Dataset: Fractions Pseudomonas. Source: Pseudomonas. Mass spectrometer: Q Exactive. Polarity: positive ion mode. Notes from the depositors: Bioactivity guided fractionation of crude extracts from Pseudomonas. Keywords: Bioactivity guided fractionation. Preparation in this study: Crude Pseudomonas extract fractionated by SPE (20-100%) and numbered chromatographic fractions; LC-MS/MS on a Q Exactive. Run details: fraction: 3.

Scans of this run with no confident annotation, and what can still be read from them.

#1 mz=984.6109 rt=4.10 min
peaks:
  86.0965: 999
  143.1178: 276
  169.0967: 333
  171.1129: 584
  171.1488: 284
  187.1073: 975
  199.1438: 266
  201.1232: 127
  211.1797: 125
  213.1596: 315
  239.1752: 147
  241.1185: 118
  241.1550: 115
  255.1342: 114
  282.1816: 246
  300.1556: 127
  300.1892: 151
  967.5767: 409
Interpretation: Low-mass fragments fit 171.1129 C8H15N2O2+, 86.0965 C5H12N+. Commonly read as 86.0965 (leucine or isoleucine immonium), though other structures fit.

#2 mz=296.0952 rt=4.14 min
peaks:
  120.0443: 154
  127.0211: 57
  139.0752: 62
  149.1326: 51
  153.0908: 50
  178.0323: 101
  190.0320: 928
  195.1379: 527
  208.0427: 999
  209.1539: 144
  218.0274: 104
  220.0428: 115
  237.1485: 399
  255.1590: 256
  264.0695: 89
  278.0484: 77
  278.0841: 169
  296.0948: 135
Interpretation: Losses from the precursor: H2O to 278.0841. Low-mass fragments fit 149.1326 C11H17+.

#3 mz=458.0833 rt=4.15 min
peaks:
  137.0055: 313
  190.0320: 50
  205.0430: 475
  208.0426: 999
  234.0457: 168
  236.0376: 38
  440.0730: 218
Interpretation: Losses from the precursor: H2O to 440.0730. Candidate ion formulas, none certain: C21H20N3O5S2+, score 0.60. Top candidate: [M+H]+ of C21H19N3O5S2. Under C21H20N3O5S2+: fragment formulas: 440.0730 C21H18N3O4S2+, 208.0426 C10H10NO2S+, 205.0430 C10H9N2OS+, 190.0320 C10H8NOS+, 137.0055 C7H5OS+.

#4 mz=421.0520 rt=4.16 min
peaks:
  92.0164: 38
  121.0284: 999  # C7H5O2+
  138.0549: 156  # C7H8NO2+
  181.0099: 167
  192.9954: 36
  210.0220: 148  # C9H8NO3S+
  301.0312: 40  # C11H13N2O4S2+ (loss of C7H4O2)
Interpretation: Best ion formula, uncertain: C18H17N2O6S2+.

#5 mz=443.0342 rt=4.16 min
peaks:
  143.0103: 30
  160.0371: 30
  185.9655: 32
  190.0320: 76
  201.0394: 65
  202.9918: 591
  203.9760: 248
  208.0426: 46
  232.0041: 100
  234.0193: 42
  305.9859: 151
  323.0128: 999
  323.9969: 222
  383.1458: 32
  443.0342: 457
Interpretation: Candidate ion formulas, none certain: C18H16N2NaO6S2+, score 0.10.

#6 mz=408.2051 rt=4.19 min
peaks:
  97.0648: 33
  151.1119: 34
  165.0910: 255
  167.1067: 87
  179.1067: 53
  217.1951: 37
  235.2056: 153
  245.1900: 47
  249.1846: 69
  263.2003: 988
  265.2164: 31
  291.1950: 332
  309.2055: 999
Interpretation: Candidate ion formulas, none certain: C20H31N3O4P+, score 0.15; C21H31ClN3O3+, score 0.09.

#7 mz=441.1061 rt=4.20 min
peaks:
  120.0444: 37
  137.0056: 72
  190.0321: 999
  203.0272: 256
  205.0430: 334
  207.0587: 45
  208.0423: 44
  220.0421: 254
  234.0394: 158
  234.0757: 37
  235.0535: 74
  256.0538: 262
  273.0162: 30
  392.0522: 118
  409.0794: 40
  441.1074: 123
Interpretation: Candidate ion formulas, none certain: C21H21N4O3S2+, score 0.14.

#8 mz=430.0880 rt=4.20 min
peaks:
  115.0543: 56  # C9H7+
  120.0444: 62  # C7H6NO+
  137.0056: 432  # C7H5OS+
  147.0439: 83  # C9H7O2+
  173.0714: 174  # C10H9N2O+
  174.0788: 175  # C10H10N2O+•
  178.0321: 601  # C9H8NOS+
  190.0320: 229  # C10H8NOS+
  205.0431: 342  # C10H9N2OS+
  206.0271: 359  # C10H8NO2S+
  206.0507: 216  # C10H10N2OS+•
  207.0363: 48
  207.0587: 902  # C10H11N2OS+
  208.0427: 999  # C10H10NO2S+
  222.0584: 200  # C11H12NO2S+
  224.0376: 86  # C10H10NO3S+
  394.0680: 95  # C20H16N3O2S2+ (loss of 2 H2O)
  430.0887: 137  # C20H20N3O4S2+ (precursor)
Interpretation: Best ion formula, uncertain: C20H20N3O4S2+.

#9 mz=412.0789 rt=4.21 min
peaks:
  112.0215: 43  # C5H6NS+
  120.0446: 57  # C7H6NO+
  137.0056: 237  # C7H5OS+
  173.0710: 96  # C10H9N2O+
  174.0788: 98
  178.0321: 120  # C9H8NOS+
  190.0321: 999  # C10H8NOS+
  205.0430: 241  # C10H9N2OS+
  206.0271: 78  # C10H8NO2S+
  206.0510: 40
  207.0587: 251  # C10H11N2OS+
  208.0427: 343  # C10H10NO2S+
  231.0586: 193  # C12H11N2OS+ (loss of C8H7NO2S)
  275.0305: 37
  293.0406: 36
  367.0329: 67
  394.0683: 144  # C20H16N3O2S2+ (loss of H2O)
  412.0785: 587  # C20H18N3O3S2+ (precursor)
Interpretation: Best ion formula, uncertain: C20H18N3O3S2+.

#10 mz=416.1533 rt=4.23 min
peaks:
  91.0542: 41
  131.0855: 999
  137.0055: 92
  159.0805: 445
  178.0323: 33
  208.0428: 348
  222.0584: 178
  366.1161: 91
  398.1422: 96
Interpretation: Candidate ion formulas, none certain: C22H26NO5S+, score 0.84. Under C22H26NO5S+: fragment formulas: 398.1422 C22H24NO4S+, 366.1161 C21H20NO3S+, 222.0584 C11H12NO2S+, 208.0428 C10H10NO2S+, 159.0805 C11H11O+, 137.0055 C7H5OS+, 131.0855 C10H11+, 91.0542 C7H7+.

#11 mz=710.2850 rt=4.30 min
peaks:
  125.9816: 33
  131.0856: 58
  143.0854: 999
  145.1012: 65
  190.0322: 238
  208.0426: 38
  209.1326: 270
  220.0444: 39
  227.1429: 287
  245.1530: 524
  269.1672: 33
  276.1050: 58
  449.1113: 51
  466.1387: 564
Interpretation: Low-mass fragments fit 145.1012 C11H13+, 143.0854 C11H11+, 131.0856 C10H11+.

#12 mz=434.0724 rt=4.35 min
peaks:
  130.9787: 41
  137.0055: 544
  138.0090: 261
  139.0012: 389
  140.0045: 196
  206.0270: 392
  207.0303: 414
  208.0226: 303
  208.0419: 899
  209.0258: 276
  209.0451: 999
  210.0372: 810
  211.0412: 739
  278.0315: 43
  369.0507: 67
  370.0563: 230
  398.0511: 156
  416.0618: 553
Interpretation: Losses from the precursor: H2O to 416.0618, 2 H2O to 398.0511, CH2O2 + H2O to 370.0563.

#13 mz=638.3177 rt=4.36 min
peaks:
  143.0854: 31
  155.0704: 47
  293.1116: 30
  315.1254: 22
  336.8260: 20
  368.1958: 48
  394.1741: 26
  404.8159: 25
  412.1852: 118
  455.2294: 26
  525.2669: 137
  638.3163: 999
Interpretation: Low-mass fragments fit 155.0704 C8H11O3+, 143.0854 C11H11+.

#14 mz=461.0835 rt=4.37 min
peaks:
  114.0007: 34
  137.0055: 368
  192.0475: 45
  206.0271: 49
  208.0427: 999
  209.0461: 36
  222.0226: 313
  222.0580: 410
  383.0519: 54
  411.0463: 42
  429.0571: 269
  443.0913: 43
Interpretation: Losses from the precursor: CH4O to 429.0571. Candidate ion formulas, none certain: C21H21N2O6S2+, score 0.18.

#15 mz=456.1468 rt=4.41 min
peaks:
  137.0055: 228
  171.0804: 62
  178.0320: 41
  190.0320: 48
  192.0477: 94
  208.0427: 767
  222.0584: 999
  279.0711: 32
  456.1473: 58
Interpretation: Candidate ion formulas, none certain: C24H26NO6S+, score 0.82. Top candidate: [M+H]+ of C24H25NO6S. Under C24H26NO6S+: peaks explained: 222.0584 C11H12NO2S+, 208.0427 C10H10NO2S+, 192.0477 C10H10NOS+, 190.0320 C10H8NOS+, 178.0320 C9H8NOS+, 171.0804 C12H11O+, 137.0055 C7H5OS+.

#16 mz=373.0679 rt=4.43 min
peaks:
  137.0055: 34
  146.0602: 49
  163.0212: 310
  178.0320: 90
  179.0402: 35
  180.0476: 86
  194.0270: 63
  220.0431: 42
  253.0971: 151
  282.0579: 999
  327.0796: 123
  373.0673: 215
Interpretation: Candidate ion formulas, none certain: C18H17N2O3S2+, score 0.64. Top candidate: [M+H]+ of C18H16N2O3S2. Under C18H17N2O3S2+: fragment formulas: 327.0796 C17H15N2O3S+, 282.0579 C16H12NO2S+, 253.0971 C15H13N2O2+, 220.0431 C11H10NO2S+, 194.0270 C9H8NO2S+, 180.0476 C9H10NOS+, 178.0320 C9H8NOS+, 163.0212 C9H7OS+, 146.0602 C9H8NO+.

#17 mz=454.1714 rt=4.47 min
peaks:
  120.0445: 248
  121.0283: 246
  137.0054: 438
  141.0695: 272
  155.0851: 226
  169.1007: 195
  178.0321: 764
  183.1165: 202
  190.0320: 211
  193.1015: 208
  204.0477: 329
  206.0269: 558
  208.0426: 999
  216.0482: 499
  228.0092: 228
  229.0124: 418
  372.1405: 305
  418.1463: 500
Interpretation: Low-mass fragments fit 169.1007 C13H13+, 155.0851 C12H11+, 141.0695 C11H9+. Candidate ion formulas, none certain: C22H32NO5S2+, score 0.26.

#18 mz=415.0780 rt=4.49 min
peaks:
  120.0443: 85  # C7H6NO+
  137.0054: 227  # C7H5OS+
  178.0320: 94  # C9H8NOS+
  208.0425: 999  # C10H10NO2S+
  415.0778: 139  # C20H19N2O4S2+ (precursor)
Interpretation: Best ion formula, uncertain: C20H19N2O4S2+.

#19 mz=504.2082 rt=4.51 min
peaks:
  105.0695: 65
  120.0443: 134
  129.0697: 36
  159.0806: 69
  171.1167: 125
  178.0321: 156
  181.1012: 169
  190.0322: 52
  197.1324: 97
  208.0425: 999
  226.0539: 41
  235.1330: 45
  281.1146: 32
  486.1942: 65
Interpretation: Low-mass fragments fit 171.1167 C13H15+, 105.0695 C8H9+.

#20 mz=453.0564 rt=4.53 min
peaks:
  121.0283: 67  # C7H5O2+
  178.0312: 34
  194.0125: 39
  205.0434: 112
  208.0424: 40  # C10H10NO2S+
  220.0429: 233
  228.0089: 999  # C10H7NNaO2S+
  230.0247: 303
  236.0231: 38
  263.9998: 151  # C8H10NO5S2+ (loss of C12H8NNa)
  282.0101: 40
  394.0683: 38
  421.0776: 39
  435.0426: 61  # C20H16N2NaO4S2+ (loss of H2O)
  435.1421: 36
Interpretation: C20H18N2NaO5S2+; most likely C20H18N2O5S2 as [M+Na]+. No structure assigned. Another ion of the same compound would help confirm this.

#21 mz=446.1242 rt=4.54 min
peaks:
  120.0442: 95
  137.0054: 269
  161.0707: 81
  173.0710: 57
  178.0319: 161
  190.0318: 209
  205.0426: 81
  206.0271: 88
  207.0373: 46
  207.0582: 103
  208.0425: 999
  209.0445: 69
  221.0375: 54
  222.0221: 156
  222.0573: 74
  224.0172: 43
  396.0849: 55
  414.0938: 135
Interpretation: Candidate ion formulas, none certain: C17H24N3O9S+, score 0.15.

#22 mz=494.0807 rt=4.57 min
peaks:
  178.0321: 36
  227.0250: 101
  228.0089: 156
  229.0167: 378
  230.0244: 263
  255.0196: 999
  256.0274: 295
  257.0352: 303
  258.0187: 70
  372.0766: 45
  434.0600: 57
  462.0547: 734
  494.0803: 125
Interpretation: Losses from the precursor: CH4O to 462.0547. Candidate ion formulas, none certain: C14H24NO16S+, score 0.80. Under C14H24NO16S+: fragments: 462.0547 C13H20NO15S+, 434.0600 C12H20NO14S+, 372.0766 C11H18NO13+, 256.0274 C10H10NO5S+, 229.0167 C9H9O5S+.

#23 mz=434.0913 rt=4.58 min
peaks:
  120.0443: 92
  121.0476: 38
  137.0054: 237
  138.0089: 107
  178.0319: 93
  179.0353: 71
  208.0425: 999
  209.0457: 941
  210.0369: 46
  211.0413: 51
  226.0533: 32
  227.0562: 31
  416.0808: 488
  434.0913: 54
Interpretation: C20H21N2O5S2+; most likely C20H20N2O5S2 as [M+H]+. No structure assigned. What was isolated is the M+1 isotope of that ion.

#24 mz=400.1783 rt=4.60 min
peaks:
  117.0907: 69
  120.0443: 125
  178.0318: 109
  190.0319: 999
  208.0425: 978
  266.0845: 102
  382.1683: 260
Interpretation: Losses from the precursor: H2O to 382.1683. Candidate ion formulas, none certain: C19H30NO6S+, score 0.88. Top candidate: [M+H]+ of C19H29NO6S. Under C19H30NO6S+: peaks explained: 382.1683 C19H28NO5S+, 266.0845 C13H16NO3S+, 208.0425 C10H10NO2S+, 190.0319 C10H8NOS+, 178.0318 C9H8NOS+, 120.0443 C7H6NO+, 117.0907 C6H13O2+.

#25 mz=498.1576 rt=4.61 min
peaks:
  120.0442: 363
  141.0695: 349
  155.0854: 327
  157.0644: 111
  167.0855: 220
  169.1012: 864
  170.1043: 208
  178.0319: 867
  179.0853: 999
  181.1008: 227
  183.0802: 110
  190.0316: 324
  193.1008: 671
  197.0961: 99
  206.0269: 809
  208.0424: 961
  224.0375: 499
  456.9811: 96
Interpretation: Low-mass fragments fit 169.1012 C13H13+, 155.0854 C12H11+, 141.0695 C11H9+. Candidate ion formulas, none certain: C26H28NO7S+, score 0.31; C20H29NNaO12+, score 0.16.
